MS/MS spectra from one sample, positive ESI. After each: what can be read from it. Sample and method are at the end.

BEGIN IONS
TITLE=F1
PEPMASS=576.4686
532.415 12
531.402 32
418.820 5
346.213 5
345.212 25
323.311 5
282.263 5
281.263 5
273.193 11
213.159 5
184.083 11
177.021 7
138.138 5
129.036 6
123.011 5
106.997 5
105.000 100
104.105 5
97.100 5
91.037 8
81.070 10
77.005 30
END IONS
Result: Ion C32H66NO5S+, likely [M+NH4]+ of C32H62O5S; structure open. This scan alone may not settle the call. (p = 0.74). Retention 5.6 min.
Peak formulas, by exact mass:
77.005 C2H5OS+
81.070 C6H9+
97.100 C7H13+
105.000 C3H5O2S+
106.997 C2H3O5+
123.011 C3H7O3S+
129.036 C6H9OS+
177.021 C6H9O4S+

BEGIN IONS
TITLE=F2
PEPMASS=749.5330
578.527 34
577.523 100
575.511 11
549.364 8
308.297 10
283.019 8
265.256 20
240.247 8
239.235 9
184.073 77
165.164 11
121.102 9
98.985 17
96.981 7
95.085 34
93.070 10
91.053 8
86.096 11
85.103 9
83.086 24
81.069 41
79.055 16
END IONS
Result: Formula: undetermined. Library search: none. Retention 5.1 min.

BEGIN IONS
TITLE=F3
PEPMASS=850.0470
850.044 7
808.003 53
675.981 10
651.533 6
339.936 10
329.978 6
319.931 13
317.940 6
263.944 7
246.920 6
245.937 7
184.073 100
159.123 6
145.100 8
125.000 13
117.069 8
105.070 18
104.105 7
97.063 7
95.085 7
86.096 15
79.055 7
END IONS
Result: Mass differences fit C3H6 to 808.003. Formula: undetermined. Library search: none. Retention 5.2 min.

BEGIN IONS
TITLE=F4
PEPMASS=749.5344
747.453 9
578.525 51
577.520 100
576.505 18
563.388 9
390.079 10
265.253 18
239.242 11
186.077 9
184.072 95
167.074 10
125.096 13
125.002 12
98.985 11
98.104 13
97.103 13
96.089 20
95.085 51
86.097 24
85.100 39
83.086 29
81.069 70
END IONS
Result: Formula: undetermined. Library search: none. Retention 5.0 min.

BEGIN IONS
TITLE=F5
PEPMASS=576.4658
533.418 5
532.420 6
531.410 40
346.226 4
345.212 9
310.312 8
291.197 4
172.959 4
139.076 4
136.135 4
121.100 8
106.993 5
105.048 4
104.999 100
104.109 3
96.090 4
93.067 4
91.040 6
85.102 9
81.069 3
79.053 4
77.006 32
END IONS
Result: Ion formula probably C32H66NO5S+. (p = 0.82). Retention 5.7 min.
Possible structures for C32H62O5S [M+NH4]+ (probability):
dibutyl 2-(1-octadecoxyethylsulfanyl)butanedioate, CCCCCCCCCCCCCCCCCCOC(C)SC(CC(=O)OCCCC)C(=O)OCCCC: 0.14
none of these: 0.86
Peak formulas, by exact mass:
77.006 C2H5OS+
85.102 C6H13+
91.040 C3H7O3+
104.999 C3H5O2S+
121.100 C9H13+
139.076 C8H11O2+
310.312 C20H40NO+
531.410 C30H59O5S+

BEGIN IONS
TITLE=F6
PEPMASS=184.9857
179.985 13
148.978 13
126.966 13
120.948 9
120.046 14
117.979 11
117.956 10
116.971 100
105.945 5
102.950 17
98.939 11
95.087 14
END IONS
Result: Likely inorganic or metal-containing ion. This scan alone may not settle the call. (p = 0.78). Retention 4.9 min.

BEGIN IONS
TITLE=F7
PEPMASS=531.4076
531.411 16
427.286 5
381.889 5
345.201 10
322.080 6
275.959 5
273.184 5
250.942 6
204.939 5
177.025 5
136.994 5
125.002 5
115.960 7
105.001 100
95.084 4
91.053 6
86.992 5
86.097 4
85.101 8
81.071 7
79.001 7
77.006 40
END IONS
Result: Ion C30H59O5S+, likely [M+H]+ of C30H58O5S; structure open. (p = 0.83). Retention 5.6 min.
Possible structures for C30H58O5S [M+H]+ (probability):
Didodecyl 3,3'-sulphinylbispropionate, CCCCCCCCCCCCOC(=O)CC[S+]([O-])CCC(=O)OCCCCCCCCCCCC: 0.29
CCCCCCCCCCCCOC(=O)CCSCC(O)C(=O)OCCCCCCCCCCCC: 0.08
none of these: 0.63
Peak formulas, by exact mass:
77.006 C2H5OS+
79.001 CH3O4+
81.071 C6H9+
85.101 C6H13+
91.053 C7H7+
95.084 C7H11+
105.001 C3H5O2S+
273.184 C18H25O2+
531.411 C30H59O5S+ precursor

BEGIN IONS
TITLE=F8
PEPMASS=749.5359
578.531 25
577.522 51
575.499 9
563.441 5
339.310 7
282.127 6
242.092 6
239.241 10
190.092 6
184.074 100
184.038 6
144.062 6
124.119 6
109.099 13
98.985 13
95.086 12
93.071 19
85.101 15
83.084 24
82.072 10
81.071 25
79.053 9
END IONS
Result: Formula: undetermined. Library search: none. Retention 5.1 min.

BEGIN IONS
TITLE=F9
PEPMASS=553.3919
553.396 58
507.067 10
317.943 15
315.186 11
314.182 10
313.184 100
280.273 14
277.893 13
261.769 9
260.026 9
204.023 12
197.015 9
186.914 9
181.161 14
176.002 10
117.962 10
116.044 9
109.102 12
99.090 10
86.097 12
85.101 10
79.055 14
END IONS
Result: Formula: undetermined. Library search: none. Retention 5.7 min.

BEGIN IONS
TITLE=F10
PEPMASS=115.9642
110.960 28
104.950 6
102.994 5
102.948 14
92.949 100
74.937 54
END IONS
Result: Likely inorganic or metal-containing ion. (p = 0.80). Retention 5.4 min.

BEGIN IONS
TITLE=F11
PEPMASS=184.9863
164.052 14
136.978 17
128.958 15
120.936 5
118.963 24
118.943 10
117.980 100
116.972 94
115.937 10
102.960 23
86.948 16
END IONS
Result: Likely inorganic or metal-containing ion. (p = 0.80). Retention 5.1 min.

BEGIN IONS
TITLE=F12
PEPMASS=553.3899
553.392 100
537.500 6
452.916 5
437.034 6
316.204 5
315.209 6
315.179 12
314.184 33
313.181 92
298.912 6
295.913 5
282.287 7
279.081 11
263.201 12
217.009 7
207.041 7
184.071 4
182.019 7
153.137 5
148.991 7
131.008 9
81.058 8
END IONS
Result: Ion formula probably C30H58NaO5S+. This scan alone may not settle the call. (p = 0.69). Retention 5.7 min.
Possible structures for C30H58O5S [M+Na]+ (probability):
Didodecyl 3,3'-sulphinylbispropionate, CCCCCCCCCCCCOC(=O)CC[S+]([O-])CCC(=O)OCCCCCCCCCCCC: 0.24
none of these: 0.76
Peak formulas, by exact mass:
148.991 C4H5O4S+
553.392 C30H58NaO5S+ precursor

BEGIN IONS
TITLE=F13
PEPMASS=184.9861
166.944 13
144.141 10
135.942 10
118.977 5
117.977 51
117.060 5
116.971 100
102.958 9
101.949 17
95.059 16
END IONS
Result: Likely inorganic or metal-containing ion. This scan alone may not settle the call. (p = 0.78). Retention 4.9 min.

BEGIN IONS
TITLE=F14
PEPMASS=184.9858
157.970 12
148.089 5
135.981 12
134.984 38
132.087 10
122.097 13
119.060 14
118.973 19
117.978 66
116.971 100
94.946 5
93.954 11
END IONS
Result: Likely inorganic or metal-containing ion. This scan alone may not settle the call. (p = 0.78). Retention 5.2 min.

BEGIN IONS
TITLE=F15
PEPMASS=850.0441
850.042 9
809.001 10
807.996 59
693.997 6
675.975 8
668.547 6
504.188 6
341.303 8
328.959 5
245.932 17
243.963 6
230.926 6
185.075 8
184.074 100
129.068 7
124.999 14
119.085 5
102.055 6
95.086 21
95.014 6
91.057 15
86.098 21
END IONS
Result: Mass differences fit C3H6 to 807.996. Formula: undetermined. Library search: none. Retention 5.6 min.

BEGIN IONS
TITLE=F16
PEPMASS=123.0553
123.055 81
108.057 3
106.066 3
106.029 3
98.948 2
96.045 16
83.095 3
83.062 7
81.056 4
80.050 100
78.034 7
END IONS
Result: Likely Nicotinamide, NC(=O)c1cccnc1 (C6H6N2O, [M+H]+). Likely class: Pyridines and derivatives. (p = 0.89). Retention 4.9 min.
Possible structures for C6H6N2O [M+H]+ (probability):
Nicotinamide, NC(=O)c1cccnc1: 0.89
none of these: 0.11
Peak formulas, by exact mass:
78.034 C5H4N+
80.050 C5H6N+
96.045 C5H6NO+
123.055 C6H7N2O+ precursor

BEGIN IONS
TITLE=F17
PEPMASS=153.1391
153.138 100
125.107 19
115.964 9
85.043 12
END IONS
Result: Composition C9H17N2+; not identified further. Retention 5.2 min.

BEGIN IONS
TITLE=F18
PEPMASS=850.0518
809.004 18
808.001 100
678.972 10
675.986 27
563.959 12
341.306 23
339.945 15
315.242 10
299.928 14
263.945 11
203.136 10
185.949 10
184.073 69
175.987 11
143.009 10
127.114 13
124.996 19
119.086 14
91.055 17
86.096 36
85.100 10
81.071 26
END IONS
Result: Mass differences fit C3H6 to 808.001. Formula: undetermined. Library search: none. Retention 5.7 min.

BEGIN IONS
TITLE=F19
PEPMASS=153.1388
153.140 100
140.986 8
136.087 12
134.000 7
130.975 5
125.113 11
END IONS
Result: Ion formula probably C9H17N2+. This scan alone may not settle the call. Retention 5.2 min.

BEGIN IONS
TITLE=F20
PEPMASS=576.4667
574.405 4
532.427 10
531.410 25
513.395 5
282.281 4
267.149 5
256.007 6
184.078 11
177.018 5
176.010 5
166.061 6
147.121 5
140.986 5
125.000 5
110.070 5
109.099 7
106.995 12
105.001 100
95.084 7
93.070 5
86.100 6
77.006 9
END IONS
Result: Ion formula probably C32H66NO5S+. (p = 0.51). Retention 5.7 min.
Possible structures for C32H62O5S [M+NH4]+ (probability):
dibutyl 2-(1-octadecoxyethylsulfanyl)butanedioate, CCCCCCCCCCCCCCCCCCOC(C)SC(CC(=O)OCCCC)C(=O)OCCCC: 0.14
none of these: 0.86
Peak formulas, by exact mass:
77.006 C2H5OS+
93.070 C7H9+
105.001 C3H5O2S+
140.986 C2H5O5S+
147.121 C8H19S+
184.078 C9H14NOS+
282.281 C18H36NO+
513.395 C30H57O4S+
531.410 C30H59O5S+

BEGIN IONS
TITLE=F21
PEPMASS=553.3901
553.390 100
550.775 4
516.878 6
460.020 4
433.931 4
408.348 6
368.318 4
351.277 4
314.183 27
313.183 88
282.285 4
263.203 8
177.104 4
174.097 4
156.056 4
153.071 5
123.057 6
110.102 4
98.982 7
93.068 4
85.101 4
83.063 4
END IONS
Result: Ion formula probably C30H58NaO5S+. This scan alone may not settle the call. (p = 0.69). Retention 5.7 min.
Possible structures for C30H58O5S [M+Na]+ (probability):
Didodecyl 3,3'-sulphinylbispropionate, CCCCCCCCCCCCOC(=O)CC[S+]([O-])CCC(=O)OCCCCCCCCCCCC: 0.24
none of these: 0.76
Peak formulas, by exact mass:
85.101 C6H13+
553.390 C30H58NaO5S+ precursor

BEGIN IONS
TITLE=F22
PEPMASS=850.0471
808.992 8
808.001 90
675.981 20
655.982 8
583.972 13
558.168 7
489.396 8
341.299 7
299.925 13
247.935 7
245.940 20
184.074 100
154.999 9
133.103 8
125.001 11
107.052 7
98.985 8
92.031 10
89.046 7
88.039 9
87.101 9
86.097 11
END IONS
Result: Mass differences fit C3H6 to 808.001. Formula: undetermined. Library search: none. Retention 5.0 min.

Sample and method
MS platform: maXis
Run type: blank
Dataset: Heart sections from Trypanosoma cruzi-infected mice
